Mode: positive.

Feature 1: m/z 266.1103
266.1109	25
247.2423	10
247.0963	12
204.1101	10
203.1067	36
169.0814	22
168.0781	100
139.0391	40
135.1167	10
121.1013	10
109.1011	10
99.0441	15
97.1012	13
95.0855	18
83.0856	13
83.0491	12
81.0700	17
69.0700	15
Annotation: Ion C14H17O5+, likely [M+H]+ of C14H16O5; structure open. The selected precursor is its M+1 isotope peak. Elutes at 1.0 min.

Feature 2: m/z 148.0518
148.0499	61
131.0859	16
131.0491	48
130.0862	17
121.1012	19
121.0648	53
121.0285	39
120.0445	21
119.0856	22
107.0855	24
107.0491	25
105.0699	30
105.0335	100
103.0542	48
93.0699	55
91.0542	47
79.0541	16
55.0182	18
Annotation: Small ions: 107.0491 C7H7O+, 103.0542 C8H7+, 91.0542 C7H7+, 79.0541 C6H7+, 55.0182 C3H3O+. Commonly read as 91.0542 (benzyl or tropylium), though other structures fit. Elutes at 3.3 min.

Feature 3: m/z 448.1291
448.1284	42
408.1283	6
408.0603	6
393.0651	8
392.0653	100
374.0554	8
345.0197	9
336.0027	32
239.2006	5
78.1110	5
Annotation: Likely metal adduct ion. Elutes at 3.4 min.

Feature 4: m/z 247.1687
247.1692	100	C16H23O2+ precursor
229.1226	20
207.0994	19
191.0701	25
187.1482	48	C14H19+ (loss of C2H4O2)
163.0752	19	C10H11O2+ (loss of C6H12)
159.1166	39	C12H15+ (loss of C4H8O2)
146.1174	38
145.1014	39	C11H13+ (loss of C5H10O2)
144.0806	27
139.0390	24
124.0870	39
121.1010	23	C9H13+ (loss of C7H10O2)
109.1011	28	C8H13+ (loss of C8H10O2)
107.0854	21	C8H11+ (loss of C8H12O2)
100.1122	37
95.0854	26	C7H11+ (loss of C9H12O2)
81.0699	26	C6H9+ (loss of C10H14O2)
Annotation: Best ion formula, uncertain: C16H23O2+. Elutes at 3.5 min.

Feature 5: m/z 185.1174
185.1170	82	C10H17O3+ precursor
167.1066	68	C10H15O2+ (loss of H2O)
167.0703	49
166.0856	22
149.0961	25	C10H13O+ (loss of 2 H2O)
140.0791	23
139.0754	90	C8H11O2+ (loss of C2H6O)
125.0597	77	C7H9O2+ (loss of C3H8O)
123.1168	34	C9H15+ (loss of CH2O3)
121.1012	100	C9H13+ (loss of CH2O2 + H2O)
102.0914	48
102.0550	41
93.0699	26	C7H9+ (loss of C3H8O3)
85.0284	25	C4H5O2+ (loss of C6H12O)
84.9597	22
81.0699	99	C6H9+ (loss of C4H8O3)
67.0544	25	C5H7+ (loss of C5H10O3)
57.0702	49	C4H9+ (loss of C6H8O3)
Annotation: Ion C10H17O3+, likely [M+H]+ of C10H16O3; structure open. Elutes at 3.9 min.

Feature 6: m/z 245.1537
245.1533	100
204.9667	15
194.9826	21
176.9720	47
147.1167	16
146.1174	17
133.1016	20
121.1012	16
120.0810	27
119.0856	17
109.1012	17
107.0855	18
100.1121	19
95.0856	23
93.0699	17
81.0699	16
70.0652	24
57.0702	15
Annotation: Small ions: 147.1167 C11H15+, 133.1016 C10H13+, 121.1012 C9H13+, 119.0856 C9H11+, 109.1012 C8H13+, 107.0855 C8H11+, 100.1121 C6H14N+, 95.0856 C7H11+, 93.0699 C7H9+, 81.0699 C6H9+, 70.0652 C4H8N+, 57.0702 C4H9+. Commonly read as 70.0652 (proline immonium), though other structures fit. Elutes at 4.0 min.

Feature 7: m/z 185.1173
185.1168	87	C10H17O3+ precursor
167.1065	68	C10H15O2+ (loss of H2O)
167.0702	56
166.0855	20
149.0961	25	C10H13O+ (loss of 2 H2O)
140.0790	25
139.0753	100	C8H11O2+ (loss of C2H6O)
125.0597	87	C7H9O2+ (loss of C3H8O)
123.1168	32	C9H15+ (loss of CH2O3)
121.1011	100	C9H13+ (loss of CH2O2 + H2O)
102.0913	47
102.0549	41
93.0699	26	C7H9+ (loss of C3H8O3)
85.0284	25	C4H5O2+ (loss of C6H12O)
84.9596	20
81.0699	100	C6H9+ (loss of C4H8O3)
67.0543	25	C5H7+ (loss of C5H10O3)
57.0702	45	C4H9+ (loss of C6H8O3)
Annotation: Ion C10H17O3+, likely [M+H]+ of C10H16O3; structure open. Elutes at 4.5 min.

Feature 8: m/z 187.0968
168.1110	9
159.0805	8
151.0754	12	C9H11O2+ (loss of 2 H2O)
145.0650	9
123.0805	34	C8H11O+ (loss of CH2O2 + H2O)
122.1045	13
103.0947	9
102.0915	90
102.0551	77
95.0855	10	C7H11+ (loss of C2H4O4)
88.0216	32
85.0648	11	C5H9O+ (loss of C4H6O3)
85.0285	50	C4H5O2+ (loss of C5H10O2)
83.0856	9	C6H11+ (loss of C3H4O4)
82.0734	12
81.0700	21	C6H9+ (loss of C3H6O4)
58.0736	9
57.0702	100	C4H9+ (loss of C5H6O4)
Annotation: Best ion formula, uncertain: C9H15O4+. Elutes at 4.7 min.

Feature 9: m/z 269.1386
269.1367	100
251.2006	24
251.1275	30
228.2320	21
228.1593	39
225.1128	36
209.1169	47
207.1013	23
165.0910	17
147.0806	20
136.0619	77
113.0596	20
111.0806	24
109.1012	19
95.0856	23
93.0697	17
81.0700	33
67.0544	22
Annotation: Precursor loses H2O to 251.1275, C2H4O2 to 209.1169. Small ions: 113.0596 C6H9O2+, 111.0806 C7H11O+, 109.1012 C8H13+, 95.0856 C7H11+, 93.0697 C7H9+, 81.0700 C6H9+, 67.0544 C5H7+. Elutes at 5.3 min.

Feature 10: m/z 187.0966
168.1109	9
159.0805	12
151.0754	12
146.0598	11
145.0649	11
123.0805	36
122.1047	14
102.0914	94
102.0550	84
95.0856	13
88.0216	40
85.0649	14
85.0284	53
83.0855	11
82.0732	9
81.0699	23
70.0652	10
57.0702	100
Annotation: Precursor loses 2 H2O to 151.0754, CH2O2 + H2O to 123.0805. Small ions: 123.0805 C8H11O+, 95.0856 C7H11+, 85.0649 C5H9O+, 85.0284 C4H5O2+, 83.0855 C6H11+, 81.0699 C6H9+, 70.0652 C4H8N+, 57.0702 C4H9+. Elutes at 5.4 min.

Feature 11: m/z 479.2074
435.1949	4
412.1794	18
394.1670	5
386.7543	2
330.8177	2
95.0860	2
95.0492	100	C6H7O+
67.0544	29	C5H7+
65.0390	3
Annotation: Tentatively bisorbibutenolide, CC=CC=CC(=O)C1C(C2(C)OC(=O)C(C)=C2O)C2C(=C(O)C=CC=CC)C(=O)C1(C)C(=O)C2(C)O or a related isomer (C28H32O8, [M+H-H2O]+). Likely class: Organooxygen compounds. Elutes at 5.7 min.
Possible structures for C28H32O8 [M+H-H2O]+ (probability): bisorbibutenolide, CC=CC=CC(=O)C1C(C2(C)OC(=O)C(C)=C2O)C2C(=C(O)C=CC=CC)C(=O)C1(C)C(=O)C2(C)O: 47% | something else: 53%

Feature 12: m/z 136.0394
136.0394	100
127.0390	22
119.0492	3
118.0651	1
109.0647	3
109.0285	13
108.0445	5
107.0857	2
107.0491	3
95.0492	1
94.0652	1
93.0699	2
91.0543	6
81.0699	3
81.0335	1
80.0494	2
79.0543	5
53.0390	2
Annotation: Ion formula C7H6NO2+; adduct and structure open. Elutes at 5.8 min.

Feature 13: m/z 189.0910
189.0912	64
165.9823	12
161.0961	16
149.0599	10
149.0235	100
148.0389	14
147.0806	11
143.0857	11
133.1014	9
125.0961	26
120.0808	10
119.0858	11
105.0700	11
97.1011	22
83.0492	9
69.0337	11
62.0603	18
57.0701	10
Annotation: Ion formula C12H13O2+; adduct and structure open. Elutes at 5.8 min.

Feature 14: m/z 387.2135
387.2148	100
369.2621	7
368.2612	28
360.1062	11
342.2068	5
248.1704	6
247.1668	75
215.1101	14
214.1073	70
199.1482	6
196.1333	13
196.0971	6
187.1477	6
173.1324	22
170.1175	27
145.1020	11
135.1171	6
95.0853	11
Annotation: Ion C21H32NaO5+, likely [M+Na]+ of C21H32O5; structure open. Elutes at 6.1 min.

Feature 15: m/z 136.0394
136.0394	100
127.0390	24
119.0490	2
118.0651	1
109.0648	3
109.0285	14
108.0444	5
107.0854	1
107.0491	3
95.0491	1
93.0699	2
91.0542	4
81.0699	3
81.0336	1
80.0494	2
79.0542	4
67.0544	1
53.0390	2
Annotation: Ion formula C7H6NO2+; adduct and structure open. Elutes at 7.1 min.

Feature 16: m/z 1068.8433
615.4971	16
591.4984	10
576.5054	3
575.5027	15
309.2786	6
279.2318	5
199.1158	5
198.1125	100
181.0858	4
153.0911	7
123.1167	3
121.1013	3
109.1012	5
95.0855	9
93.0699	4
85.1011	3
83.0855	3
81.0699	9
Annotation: Small ions: 153.0911 C9H13O2+, 109.1012 C8H13+, 95.0855 C7H11+, 81.0699 C6H9+. Elutes at 9.6 min.

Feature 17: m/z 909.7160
909.7139	100	C55H98NaO8+ precursor
839.4434	4
653.4744	13	C39H66NaO6+
629.4733	9	C37H66NaO6+
613.4780	6
523.2463	4
482.2188	6
410.1610	4
335.2196	16	C18H32NaO4+
333.2031	6	C18H30NaO4+
306.2792	7
305.9803	5
109.1014	5	C8H13+
95.0856	11	C7H11+
93.0698	4	C7H9+
83.0857	4	C6H11+
81.0700	11	C6H9+
67.0544	8	C5H7+
Annotation: Best ion formula, uncertain: C55H98NaO8+. Elutes at 9.6 min.

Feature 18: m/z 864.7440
584.5037	2
325.2938	3
324.2896	24	C20H38NO2+
307.2848	8
306.2791	100	C20H36NO+
304.2636	2
261.2224	2
109.1011	3
95.0856	4
81.0700	4
69.0699	2
62.0603	26	C2H8NO+
Annotation: Best ion formula, uncertain: C56H98NO5+. Another ion of the same compound would help confirm this. Elutes at 10.0 min.

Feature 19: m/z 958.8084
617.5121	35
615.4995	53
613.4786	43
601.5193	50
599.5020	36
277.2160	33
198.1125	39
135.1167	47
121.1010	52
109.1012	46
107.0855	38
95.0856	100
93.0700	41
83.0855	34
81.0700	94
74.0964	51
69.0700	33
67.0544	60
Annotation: Small ions: 135.1167 C10H15+, 121.1010 C9H13+, 109.1012 C8H13+, 107.0855 C8H11+, 95.0856 C7H11+, 93.0700 C7H9+, 83.0855 C6H11+, 81.0700 C6H9+, 74.0964 C4H12N+, 69.0700 C5H9+, 67.0544 C5H7+. Elutes at 10.0 min.

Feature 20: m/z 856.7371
280.2352	11
279.2319	59	C18H31O2+
261.2218	10	C18H29O+
243.2107	9	C18H27+
173.1325	9	C13H17+
137.1326	20	C10H17+
135.1169	13	C10H15+
123.1169	45	C9H15+
121.1012	15	C9H13+
109.1012	64	C8H13+
107.0857	11	C8H11+
97.1013	10	C7H13+
95.0855	89	C7H11+
93.0698	11	C7H9+
83.0855	12	C6H11+
81.0699	100	C6H9+
69.0700	12	C5H9+
67.0544	66	C5H7+
Annotation: Best ion formula, uncertain: C54H98NO6+. Elutes at 10.2 min.

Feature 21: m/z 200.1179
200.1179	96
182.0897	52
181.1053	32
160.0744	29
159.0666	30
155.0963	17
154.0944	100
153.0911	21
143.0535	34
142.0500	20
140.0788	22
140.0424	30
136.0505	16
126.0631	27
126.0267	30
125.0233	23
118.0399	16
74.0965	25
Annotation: Small ions: 118.0399 C6H4N3+, 74.0965 C4H12N+. Elutes at 10.3 min.

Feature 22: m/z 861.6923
861.6913	100	C54H94NaO6+ precursor
584.4714	6
583.4696	28	C36H64NaO4+
582.4596	3
581.4511	9
580.4424	12
579.4382	27	C36H60NaO4+
303.2303	1
302.2181	1
301.2133	13	C18H30NaO2+
277.2169	2	C18H29O2+
275.2027	1
109.1013	1	C8H13+
95.0857	3	C7H11+
93.0696	1
81.0699	3	C6H9+
69.0701	1
67.0543	1	C5H7+
Annotation: Best ion formula, uncertain: C54H94NaO6+. Elutes at 10.3 min.

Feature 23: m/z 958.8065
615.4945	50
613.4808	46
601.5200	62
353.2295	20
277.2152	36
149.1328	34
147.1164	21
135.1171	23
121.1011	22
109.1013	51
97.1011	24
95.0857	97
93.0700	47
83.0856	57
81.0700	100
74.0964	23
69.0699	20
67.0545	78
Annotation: Small ions: 149.1328 C11H17+, 147.1164 C11H15+, 135.1171 C10H15+, 121.1011 C9H13+, 109.1013 C8H13+, 97.1011 C7H13+, 95.0857 C7H11+, 93.0700 C7H9+, 83.0856 C6H11+, 81.0700 C6H9+, 74.0964 C4H12N+, 69.0699 C5H9+, 67.0545 C5H7+. Elutes at 10.6 min.

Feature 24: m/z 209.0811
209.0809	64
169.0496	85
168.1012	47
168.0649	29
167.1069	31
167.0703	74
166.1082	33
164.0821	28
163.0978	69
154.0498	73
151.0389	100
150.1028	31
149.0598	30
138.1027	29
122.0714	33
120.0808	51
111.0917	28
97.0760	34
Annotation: Precursor loses C2H2O to 167.0703, C2H4O2 to 149.0598. Small ions: 169.0496 C8H9O4+, 154.0498 C7H8NO3+, 97.0760 C5H9N2+. Elutes at 10.9 min.

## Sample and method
MS platform: Q Exactive
Method: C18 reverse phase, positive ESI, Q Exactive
Run type: blank
Data set: Chemical and Genetic Fungal Diversity
